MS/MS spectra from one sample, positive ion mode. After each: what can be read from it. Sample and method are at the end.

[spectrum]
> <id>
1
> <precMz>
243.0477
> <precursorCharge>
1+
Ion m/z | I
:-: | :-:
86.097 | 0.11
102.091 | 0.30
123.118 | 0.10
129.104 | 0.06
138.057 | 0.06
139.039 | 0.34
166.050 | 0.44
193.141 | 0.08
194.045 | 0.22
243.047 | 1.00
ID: Not annotated. Observed at 83 s.

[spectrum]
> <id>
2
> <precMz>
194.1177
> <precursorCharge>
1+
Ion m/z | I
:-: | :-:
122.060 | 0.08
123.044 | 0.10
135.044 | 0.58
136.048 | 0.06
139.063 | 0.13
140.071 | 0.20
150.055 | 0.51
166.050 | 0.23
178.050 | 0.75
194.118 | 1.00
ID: The ion is C11H16NO2+. Observed at 84 s.
Peak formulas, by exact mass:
  122.060 C7H8NO+ (C4H8O lost)
  123.044 C7H7O2+ (C4H9N lost)
  135.044 C8H7O2+ (C3H9N lost)
  139.063 C7H9NO2+•
  140.071 C7H10NO2+ (C4H6 lost)
  150.055 C8H8NO2+ (C3H8 lost)
  194.118 C11H16NO2+ (precursor)

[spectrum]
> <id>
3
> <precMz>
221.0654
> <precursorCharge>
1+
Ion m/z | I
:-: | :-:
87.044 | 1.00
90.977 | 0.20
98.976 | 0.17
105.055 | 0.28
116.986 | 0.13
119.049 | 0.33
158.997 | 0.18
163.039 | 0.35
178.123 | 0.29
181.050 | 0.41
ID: The ion is C8H13O7+. Another ion of the same compound would help confirm this. Some main peaks are unassigned, so the spectrum may be mixed. Observed at 84 s.

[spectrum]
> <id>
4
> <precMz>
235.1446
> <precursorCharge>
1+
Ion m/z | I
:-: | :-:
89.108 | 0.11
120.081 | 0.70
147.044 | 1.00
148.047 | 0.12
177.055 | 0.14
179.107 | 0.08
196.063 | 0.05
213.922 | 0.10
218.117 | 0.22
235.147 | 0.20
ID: [M+H]+ of C13H18N2O2, probably Coumaroyl putrescin, NCCCCNC(=O)C=Cc1ccc(O)cc1. Class: Cinnamic acids and derivatives. Observed at 85 s.
Peak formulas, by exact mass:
  89.108 C4H13N2+
  120.081 C8H10N+
  147.044 C9H7O2+ coumaroyl acylium
  179.107 C11H15O2+ (C2H4N2 lost)
  218.117 C13H16NO2+ (NH3 lost)
Ranked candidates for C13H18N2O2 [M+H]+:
  86% Coumaroyl putrescin, NCCCCNC(=O)C=Cc1ccc(O)cc1
  14% not listed

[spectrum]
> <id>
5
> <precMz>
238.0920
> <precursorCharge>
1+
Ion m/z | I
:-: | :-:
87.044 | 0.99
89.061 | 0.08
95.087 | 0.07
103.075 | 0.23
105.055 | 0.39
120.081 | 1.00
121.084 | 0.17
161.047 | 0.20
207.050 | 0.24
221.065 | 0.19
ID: C8H16NO7+; most likely C8H12O7 as [M+NH4]+. No structure assigned. Observed at 86 s.
Peak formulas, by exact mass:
  87.044 C4H7O2+
  89.061 C4H9O2+
  95.087 C7H11+
  103.075 C5H11O2+
  105.055 C4H9O3+
  207.050 C7H11O7+ (CH5N lost)
  221.065 C8H13O7+ (NH3 lost)

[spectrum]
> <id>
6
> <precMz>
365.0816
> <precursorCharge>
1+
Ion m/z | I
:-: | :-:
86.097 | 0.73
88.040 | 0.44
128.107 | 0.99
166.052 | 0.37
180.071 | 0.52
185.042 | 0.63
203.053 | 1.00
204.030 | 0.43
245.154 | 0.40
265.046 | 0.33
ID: Low-mass fragments fit 88.040 C3H6NO2+, 86.097 C5H12N+. Observed at 87 s.

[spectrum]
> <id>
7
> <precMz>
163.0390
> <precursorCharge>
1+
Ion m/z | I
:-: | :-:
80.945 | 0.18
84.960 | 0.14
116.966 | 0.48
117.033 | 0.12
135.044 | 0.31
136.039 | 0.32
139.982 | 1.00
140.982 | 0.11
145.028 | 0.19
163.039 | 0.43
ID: Ion formula probably C9H7O3+. Some main peaks are unassigned, so the spectrum may be mixed. Observed at 87 s.

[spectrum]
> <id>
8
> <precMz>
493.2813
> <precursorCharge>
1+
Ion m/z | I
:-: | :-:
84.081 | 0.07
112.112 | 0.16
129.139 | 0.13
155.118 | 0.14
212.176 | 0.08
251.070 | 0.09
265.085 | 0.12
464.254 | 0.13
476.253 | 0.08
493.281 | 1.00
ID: Tentatively O=C1C2c3cc(ccc3OC2c2ccc(O)cc2)C2CC(O)=NCCCN1CCCCNCCCN2 or a related isomer (C28H36N4O4, [M+H]+). Observed at 87 s.
Peak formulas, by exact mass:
  84.081 C5H10N+
  112.112 C7H14N+
  129.139 C7H17N2+
  155.118 C8H15N2O+
  212.176 C11H22N3O+
  251.070 C16H11O3+
  265.085 C17H13O3+
  464.254 C27H34N3O4+ (CH3N lost)
  476.253 C28H34N3O4+ (NH3 lost)
  493.281 C28H37N4O4+ (precursor)
Ranked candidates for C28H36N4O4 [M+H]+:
  42% O=C1C2c3cc(ccc3OC2c2ccc(O)cc2)C2CC(O)=NCCCN1CCCCNCCCN2
  13% O=C1CC2NCCCNCCCCN(CCCN1)C(=O)C1c3c(cccc32)OC1c1ccc(O)cc1
  6% O=C1CC2NCCCNCCCCN(CCCN1)C(=O)C=Cc1ccc(O)c(c1)Oc1ccc2cc1
  39% not listed

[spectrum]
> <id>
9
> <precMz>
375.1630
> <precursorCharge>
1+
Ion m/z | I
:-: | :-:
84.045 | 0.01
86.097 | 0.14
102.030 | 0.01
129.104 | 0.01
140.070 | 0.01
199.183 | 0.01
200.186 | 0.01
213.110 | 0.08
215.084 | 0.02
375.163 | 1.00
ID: Mass differences fit C6H10O5 to 213.110. Low-mass fragments fit 86.097 C5H12N+, 84.045 C4H6NO+. Observed at 88 s.

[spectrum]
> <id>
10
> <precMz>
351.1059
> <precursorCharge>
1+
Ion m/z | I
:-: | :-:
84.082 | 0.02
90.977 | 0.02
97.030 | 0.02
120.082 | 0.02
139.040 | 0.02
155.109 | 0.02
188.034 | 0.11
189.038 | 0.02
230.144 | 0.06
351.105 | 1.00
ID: Low-mass fragments fit 84.082 C5H10N+. Observed at 89 s.

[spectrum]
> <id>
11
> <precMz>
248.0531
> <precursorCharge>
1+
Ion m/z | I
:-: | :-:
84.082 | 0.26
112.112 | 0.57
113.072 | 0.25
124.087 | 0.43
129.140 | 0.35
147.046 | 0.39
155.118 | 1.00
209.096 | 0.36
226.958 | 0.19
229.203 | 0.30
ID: The ion is C10H11NNaO5+. Another ion of the same compound would help confirm this. Some main peaks are unassigned, so the spectrum may be mixed. Observed at 90 s.

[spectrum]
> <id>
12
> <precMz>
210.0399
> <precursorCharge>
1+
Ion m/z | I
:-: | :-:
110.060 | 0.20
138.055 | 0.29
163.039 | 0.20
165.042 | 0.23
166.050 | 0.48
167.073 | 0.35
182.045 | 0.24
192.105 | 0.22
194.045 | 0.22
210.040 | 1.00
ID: The ion is C9H8NO5+. A better scan would help confirm this. Observed at 91 s.

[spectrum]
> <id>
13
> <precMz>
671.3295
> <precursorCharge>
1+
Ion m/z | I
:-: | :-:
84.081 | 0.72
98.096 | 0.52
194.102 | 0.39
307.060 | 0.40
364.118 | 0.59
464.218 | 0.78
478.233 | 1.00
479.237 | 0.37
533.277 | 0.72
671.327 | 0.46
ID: Low-mass fragments fit 98.096 C6H12N+, 84.081 C5H10N+. Observed at 91 s.

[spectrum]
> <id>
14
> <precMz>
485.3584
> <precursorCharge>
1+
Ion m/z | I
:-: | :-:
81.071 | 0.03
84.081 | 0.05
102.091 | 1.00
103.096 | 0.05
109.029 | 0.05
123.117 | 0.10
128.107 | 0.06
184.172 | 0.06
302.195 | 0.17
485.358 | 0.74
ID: [M+H]+ of C26H48N2O6, probably CC1(C)CC(OC(=O)CCC(=O)OC2CC(C)(C)N(CCO)C(C)(C)C2)CC(C)(C)N1CCO. Class: Piperidines. Observed at 92 s.
Peak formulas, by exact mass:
  84.081 C5H10N+ tetrahydropyridinium (piperidine type)
  102.091 C5H12NO+
  109.029 C6H5O2+
  123.117 C9H15+
  128.107 C7H14NO+
  302.195 C15H28NO5+
  485.358 C26H49N2O6+ (precursor)
Ranked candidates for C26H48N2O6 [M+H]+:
  72% CC1(C)CC(OC(=O)CCC(=O)OC2CC(C)(C)N(CCO)C(C)(C)C2)CC(C)(C)N1CCO
  4% CCON1C(C)(C)CC(OC(=O)CCC(=O)OC2CC(C)(C)N(OCC)C(C)(C)C2)CC1(C)C
  24% not listed

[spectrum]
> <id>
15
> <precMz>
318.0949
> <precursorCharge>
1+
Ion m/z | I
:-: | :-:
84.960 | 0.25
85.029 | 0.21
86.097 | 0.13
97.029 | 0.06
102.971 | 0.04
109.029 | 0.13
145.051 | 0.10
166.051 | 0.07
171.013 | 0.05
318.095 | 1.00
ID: Low-mass fragments fit 97.029 C5H5O2+, 86.097 C5H12N+, 85.029 C4H5O2+. Observed at 92 s.

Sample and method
Species: Zea mays with Bacillus subtilis
MS platform: Q-Exactive
Preparation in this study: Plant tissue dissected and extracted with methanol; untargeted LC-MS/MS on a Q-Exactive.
Material: corn plant tissue
Treatment: Bacillus subtilis inoculation
Extract: methanol
Data set: Corn-Bacillus Interaction V
